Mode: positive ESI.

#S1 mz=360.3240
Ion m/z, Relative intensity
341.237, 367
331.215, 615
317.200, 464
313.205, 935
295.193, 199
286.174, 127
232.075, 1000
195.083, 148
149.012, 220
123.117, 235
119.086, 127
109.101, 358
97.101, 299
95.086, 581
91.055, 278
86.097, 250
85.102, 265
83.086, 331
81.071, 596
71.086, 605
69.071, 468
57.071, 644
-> By mass alone: 123.117 C9H15+, 119.086 C9H11+, 109.101 C8H13+, 97.101 C7H13+, 95.086 C7H11+, 91.055 C7H7+, 86.097 C5H12N+, 85.102 C6H13+, 83.086 C6H11+, 81.071 C6H9+, 71.086 C5H11+, 69.071 C5H9+. Possible markers: 91.055 (benzyl or tropylium), 86.097 (leucine or isoleucine immonium). Retention time: 1991 s.

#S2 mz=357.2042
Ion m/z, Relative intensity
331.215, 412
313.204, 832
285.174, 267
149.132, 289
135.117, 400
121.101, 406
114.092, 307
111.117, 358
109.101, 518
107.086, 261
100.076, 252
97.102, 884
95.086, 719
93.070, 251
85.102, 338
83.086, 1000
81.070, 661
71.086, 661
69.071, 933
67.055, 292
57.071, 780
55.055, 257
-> By mass alone: 135.117 C10H15+, 121.101 C9H13+, 114.092 C6H12NO+, 111.117 C8H15+, 109.101 C8H13+, 107.086 C8H11+, 100.076 C5H10NO+, 97.102 C7H13+, 95.086 C7H11+, 93.070 C7H9+, 85.102 C6H13+, 83.086 C6H11+, 81.070 C6H9+, 71.086 C5H11+, 69.071 C5H9+, 67.055 C5H7+, 57.071 C4H9+, 55.055 C4H7+. Retention time: 1992 s.

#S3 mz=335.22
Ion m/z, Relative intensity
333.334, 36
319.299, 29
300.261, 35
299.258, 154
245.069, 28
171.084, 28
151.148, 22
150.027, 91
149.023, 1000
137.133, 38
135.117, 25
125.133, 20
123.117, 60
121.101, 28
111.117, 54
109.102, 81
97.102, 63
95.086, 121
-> By mass alone: 123.117 C9H15+, 111.117 C8H15+, 109.102 C8H13+, 97.102 C7H13+, 95.086 C7H11+. Retention time: 1992 s.

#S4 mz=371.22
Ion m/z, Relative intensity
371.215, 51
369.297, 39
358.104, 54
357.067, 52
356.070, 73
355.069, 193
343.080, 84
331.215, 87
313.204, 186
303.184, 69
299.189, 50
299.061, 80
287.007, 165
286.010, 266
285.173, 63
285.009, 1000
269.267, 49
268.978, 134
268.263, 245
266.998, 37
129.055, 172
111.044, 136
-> By mass alone: 129.055 C6H9O3+, 111.044 C6H7O2+. Retention time: 1993 s.

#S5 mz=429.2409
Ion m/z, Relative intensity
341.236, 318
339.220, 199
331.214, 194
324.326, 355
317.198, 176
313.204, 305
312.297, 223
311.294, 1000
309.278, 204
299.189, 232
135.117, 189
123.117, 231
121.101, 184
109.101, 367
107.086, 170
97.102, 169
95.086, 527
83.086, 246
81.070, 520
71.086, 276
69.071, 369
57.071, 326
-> By mass alone: 135.117 C10H15+, 123.117 C9H15+, 121.101 C9H13+, 109.101 C8H13+, 107.086 C8H11+, 97.102 C7H13+, 95.086 C7H11+, 83.086 C6H11+, 81.070 C6H9+, 71.086 C5H11+, 69.071 C5H9+, 57.071 C4H9+. Retention time: 1995 s.

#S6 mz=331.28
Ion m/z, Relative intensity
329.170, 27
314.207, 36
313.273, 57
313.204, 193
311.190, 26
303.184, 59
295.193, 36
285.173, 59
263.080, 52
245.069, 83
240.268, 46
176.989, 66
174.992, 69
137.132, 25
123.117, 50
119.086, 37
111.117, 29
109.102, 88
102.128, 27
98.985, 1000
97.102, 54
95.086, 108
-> By mass alone: 123.117 C9H15+, 109.102 C8H13+, 97.102 C7H13+, 95.086 C7H11+. Retention time: 1995 s.

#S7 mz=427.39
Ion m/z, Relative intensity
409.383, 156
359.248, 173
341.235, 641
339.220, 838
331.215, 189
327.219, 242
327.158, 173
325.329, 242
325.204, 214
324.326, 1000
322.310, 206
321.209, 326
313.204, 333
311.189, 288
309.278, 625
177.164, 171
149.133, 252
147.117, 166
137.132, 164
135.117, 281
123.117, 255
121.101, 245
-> By mass alone: 149.133 C11H17+, 147.117 C11H15+, 137.132 C10H17+, 135.117 C10H15+, 123.117 C9H15+, 121.101 C9H13+. Retention time: 1995 s.

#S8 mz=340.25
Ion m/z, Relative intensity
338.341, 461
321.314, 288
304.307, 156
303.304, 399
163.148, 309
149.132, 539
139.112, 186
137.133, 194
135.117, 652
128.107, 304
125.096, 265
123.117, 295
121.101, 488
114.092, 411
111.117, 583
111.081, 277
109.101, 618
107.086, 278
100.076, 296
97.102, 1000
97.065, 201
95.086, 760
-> By mass alone: 137.133 C10H17+, 135.117 C10H15+, 128.107 C7H14NO+, 123.117 C9H15+, 121.101 C9H13+, 114.092 C6H12NO+, 111.117 C8H15+, 111.081 C7H11O+, 109.101 C8H13+, 107.086 C8H11+, 100.076 C5H10NO+, 97.102 C7H13+, 97.065 C6H9O+, 95.086 C7H11+. Retention time: 1996 s.

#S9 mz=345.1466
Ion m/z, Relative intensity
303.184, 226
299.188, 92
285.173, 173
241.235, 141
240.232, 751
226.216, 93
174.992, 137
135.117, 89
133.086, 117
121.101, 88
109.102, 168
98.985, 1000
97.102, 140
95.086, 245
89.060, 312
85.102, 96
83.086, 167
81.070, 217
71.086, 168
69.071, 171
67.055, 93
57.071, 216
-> By mass alone: 135.117 C10H15+, 121.101 C9H13+, 109.102 C8H13+, 97.102 C7H13+, 95.086 C7H11+, 89.060 C4H9O2+, 85.102 C6H13+, 83.086 C6H11+, 81.070 C6H9+, 71.086 C5H11+, 69.071 C5H9+, 67.055 C5H7+, 57.071 C4H9+. Possible markers: 89.060 (polyethylene glycol unit). Retention time: 1997 s.

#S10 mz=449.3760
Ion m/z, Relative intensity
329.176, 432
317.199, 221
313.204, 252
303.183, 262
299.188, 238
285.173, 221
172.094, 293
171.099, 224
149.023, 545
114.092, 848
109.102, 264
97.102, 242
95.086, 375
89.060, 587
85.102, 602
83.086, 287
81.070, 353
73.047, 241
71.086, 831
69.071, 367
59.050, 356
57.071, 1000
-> By mass alone: 114.092 C6H12NO+, 109.102 C8H13+, 97.102 C7H13+, 95.086 C7H11+, 89.060 C4H9O2+, 85.102 C6H13+, 83.086 C6H11+, 81.070 C6H9+, 71.086 C5H11+, 69.071 C5H9+, 59.050 C3H7O+, 57.071 C4H9+. Possible markers: 89.060 (polyethylene glycol unit). Retention time: 1997 s.

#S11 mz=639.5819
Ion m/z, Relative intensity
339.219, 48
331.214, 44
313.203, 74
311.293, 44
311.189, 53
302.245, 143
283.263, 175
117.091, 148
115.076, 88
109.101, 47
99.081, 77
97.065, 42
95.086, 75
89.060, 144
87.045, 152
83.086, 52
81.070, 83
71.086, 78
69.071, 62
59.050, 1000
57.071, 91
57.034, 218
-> By mass alone: 117.091 C6H13O2+, 115.076 C6H11O2+, 99.081 C6H11O+, 95.086 C7H11+, 89.060 C4H9O2+, 87.045 C4H7O2+, 83.086 C6H11+, 81.070 C6H9+, 71.086 C5H11+, 69.071 C5H9+, 59.050 C3H7O+, 57.071 C4H9+, 57.034 C3H5O+. Retention time: 1998 s.

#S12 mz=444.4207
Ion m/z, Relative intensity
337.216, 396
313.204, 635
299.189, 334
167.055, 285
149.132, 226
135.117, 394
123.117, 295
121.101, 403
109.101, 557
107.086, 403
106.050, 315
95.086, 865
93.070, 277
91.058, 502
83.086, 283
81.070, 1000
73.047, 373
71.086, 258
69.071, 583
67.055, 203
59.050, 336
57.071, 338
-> By mass alone: 149.132 C11H17+, 135.117 C10H15+, 123.117 C9H15+, 121.101 C9H13+, 109.101 C8H13+, 107.086 C8H11+, 106.050 C3H8NO3+, 95.086 C7H11+, 93.070 C7H9+, 83.086 C6H11+, 81.070 C6H9+, 71.086 C5H11+, 69.071 C5H9+, 67.055 C5H7+, 59.050 C3H7O+, 57.071 C4H9+. Retention time: 1999 s.

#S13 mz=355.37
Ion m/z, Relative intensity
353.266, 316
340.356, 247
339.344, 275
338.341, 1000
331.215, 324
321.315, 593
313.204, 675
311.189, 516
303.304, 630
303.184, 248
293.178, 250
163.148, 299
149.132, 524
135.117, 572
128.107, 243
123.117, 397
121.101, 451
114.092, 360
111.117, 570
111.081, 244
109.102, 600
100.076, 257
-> By mass alone: 149.132 C11H17+, 135.117 C10H15+, 123.117 C9H15+, 121.101 C9H13+, 114.092 C6H12NO+, 111.117 C8H15+, 111.081 C7H11O+, 109.102 C8H13+, 100.076 C5H10NO+. Retention time: 2000 s.

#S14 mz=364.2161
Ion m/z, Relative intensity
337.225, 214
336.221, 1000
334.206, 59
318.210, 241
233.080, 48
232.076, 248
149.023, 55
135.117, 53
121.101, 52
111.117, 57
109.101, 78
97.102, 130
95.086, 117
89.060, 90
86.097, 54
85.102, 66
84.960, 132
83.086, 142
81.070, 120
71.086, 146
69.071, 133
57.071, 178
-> By mass alone: 135.117 C10H15+, 121.101 C9H13+, 111.117 C8H15+, 109.101 C8H13+, 97.102 C7H13+, 95.086 C7H11+, 89.060 C4H9O2+, 86.097 C5H12N+, 85.102 C6H13+, 83.086 C6H11+, 81.070 C6H9+, 71.086 C5H11+, 69.071 C5H9+, 57.071 C4H9+. Retention time: 2001 s.

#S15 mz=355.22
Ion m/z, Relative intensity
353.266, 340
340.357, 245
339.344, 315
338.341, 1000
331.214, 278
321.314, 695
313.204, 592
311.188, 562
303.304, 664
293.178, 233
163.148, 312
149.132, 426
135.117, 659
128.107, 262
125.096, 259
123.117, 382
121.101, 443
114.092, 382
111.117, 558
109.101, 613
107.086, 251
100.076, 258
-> By mass alone: 135.117 C10H15+, 128.107 C7H14NO+, 123.117 C9H15+, 121.101 C9H13+, 114.092 C6H12NO+, 111.117 C8H15+, 109.101 C8H13+, 107.086 C8H11+, 100.076 C5H10NO+. Retention time: 2001 s.

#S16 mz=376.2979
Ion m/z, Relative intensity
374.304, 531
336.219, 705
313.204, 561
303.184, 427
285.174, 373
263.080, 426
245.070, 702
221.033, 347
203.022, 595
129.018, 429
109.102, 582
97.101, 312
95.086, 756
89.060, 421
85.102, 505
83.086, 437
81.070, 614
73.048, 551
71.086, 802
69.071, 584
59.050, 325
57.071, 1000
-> By mass alone: 109.102 C8H13+, 97.101 C7H13+, 95.086 C7H11+, 89.060 C4H9O2+, 85.102 C6H13+, 83.086 C6H11+, 81.070 C6H9+, 71.086 C5H11+, 69.071 C5H9+, 59.050 C3H7O+, 57.071 C4H9+. Possible markers: 89.060 (polyethylene glycol unit). Retention time: 2001 s.

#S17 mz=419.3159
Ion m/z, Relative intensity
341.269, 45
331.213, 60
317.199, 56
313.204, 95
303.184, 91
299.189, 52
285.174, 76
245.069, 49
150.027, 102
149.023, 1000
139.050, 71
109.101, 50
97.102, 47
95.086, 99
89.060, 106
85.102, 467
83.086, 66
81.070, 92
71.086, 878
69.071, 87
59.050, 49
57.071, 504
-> By mass alone: 139.050 C6H7N2O2+, 95.086 C7H11+, 89.060 C4H9O2+, 85.102 C6H13+, 83.086 C6H11+, 81.070 C6H9+, 71.086 C5H11+, 69.071 C5H9+, 57.071 C4H9+. Retention time: 2002 s.

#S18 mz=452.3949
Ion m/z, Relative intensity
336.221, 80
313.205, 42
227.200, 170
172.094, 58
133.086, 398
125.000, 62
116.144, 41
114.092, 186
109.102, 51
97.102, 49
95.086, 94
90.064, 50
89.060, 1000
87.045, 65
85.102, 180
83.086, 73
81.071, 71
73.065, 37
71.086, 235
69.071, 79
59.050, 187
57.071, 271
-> By mass alone: 114.092 C6H12NO+, 109.102 C8H13+, 95.086 C7H11+, 89.060 C4H9O2+, 87.045 C4H7O2+, 85.102 C6H13+, 83.086 C6H11+, 81.071 C6H9+, 71.086 C5H11+, 69.071 C5H9+, 59.050 C3H7O+, 57.071 C4H9+. Possible markers: 89.060 (polyethylene glycol unit). Retention time: 2004 s.

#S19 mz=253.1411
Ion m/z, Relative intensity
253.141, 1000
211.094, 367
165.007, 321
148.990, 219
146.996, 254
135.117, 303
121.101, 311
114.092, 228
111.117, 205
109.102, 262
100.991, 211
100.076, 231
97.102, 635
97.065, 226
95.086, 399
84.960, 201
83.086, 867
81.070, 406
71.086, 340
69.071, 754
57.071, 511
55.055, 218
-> By mass alone: 114.092 C6H12NO+, 111.117 C8H15+, 109.102 C8H13+, 100.076 C5H10NO+, 97.102 C7H13+, 97.065 C6H9O+, 95.086 C7H11+, 83.086 C6H11+, 81.070 C6H9+, 71.086 C5H11+, 69.071 C5H9+, 57.071 C4H9+, 55.055 C4H7+. Retention time: 2004 s.

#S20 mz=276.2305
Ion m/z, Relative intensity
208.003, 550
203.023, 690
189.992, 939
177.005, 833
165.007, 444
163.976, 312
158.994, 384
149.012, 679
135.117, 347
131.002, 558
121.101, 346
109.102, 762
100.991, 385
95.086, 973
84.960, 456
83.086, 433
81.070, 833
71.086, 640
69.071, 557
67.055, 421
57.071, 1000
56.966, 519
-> By mass alone: 135.117 C10H15+, 121.101 C9H13+, 109.102 C8H13+, 95.086 C7H11+, 83.086 C6H11+, 81.070 C6H9+, 71.086 C5H11+, 69.071 C5H9+, 67.055 C5H7+, 57.071 C4H9+. Retention time: 2005 s.

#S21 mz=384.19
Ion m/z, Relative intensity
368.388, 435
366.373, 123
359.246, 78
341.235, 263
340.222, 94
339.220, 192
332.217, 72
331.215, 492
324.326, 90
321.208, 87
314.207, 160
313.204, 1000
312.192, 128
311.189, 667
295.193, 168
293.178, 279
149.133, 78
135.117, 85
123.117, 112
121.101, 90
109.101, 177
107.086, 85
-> By mass alone: 149.133 C11H17+, 135.117 C10H15+, 123.117 C9H15+, 121.101 C9H13+, 109.101 C8H13+, 107.086 C8H11+. Retention time: 2005 s.

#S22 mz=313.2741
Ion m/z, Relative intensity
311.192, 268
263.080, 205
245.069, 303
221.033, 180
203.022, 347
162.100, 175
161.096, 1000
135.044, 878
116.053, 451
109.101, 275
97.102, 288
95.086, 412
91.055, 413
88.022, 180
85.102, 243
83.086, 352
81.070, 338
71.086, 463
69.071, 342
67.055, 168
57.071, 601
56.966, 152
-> By mass alone: 109.101 C8H13+, 97.102 C7H13+, 95.086 C7H11+, 91.055 C7H7+, 85.102 C6H13+, 83.086 C6H11+, 81.070 C6H9+, 71.086 C5H11+, 69.071 C5H9+, 67.055 C5H7+, 57.071 C4H9+. Possible markers: 91.055 (benzyl or tropylium). Retention time: 2005 s.

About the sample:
Organism or sample type: Theonella swinhoei
MS platform: Q Exactive
Preparation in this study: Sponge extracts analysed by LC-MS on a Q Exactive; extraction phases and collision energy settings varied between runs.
Dataset: Theonella swinhoei (white chemotype)
